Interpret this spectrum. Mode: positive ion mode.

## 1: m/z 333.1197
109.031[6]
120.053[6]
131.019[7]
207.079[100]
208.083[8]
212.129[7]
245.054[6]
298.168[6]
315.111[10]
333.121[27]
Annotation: Formula candidates: C15H17N4O5+ 0.14. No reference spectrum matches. RT = 187 s

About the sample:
Organism: Trachymyrmex septentrionalis and its fungal garden
Mass spectrometer: impact HD
Latitude and longitude as deposited: 39.72 N, 74.69 W
Material: fungus garden
Extract: dichloromethane:methanol 2:1
Chamber: top
Data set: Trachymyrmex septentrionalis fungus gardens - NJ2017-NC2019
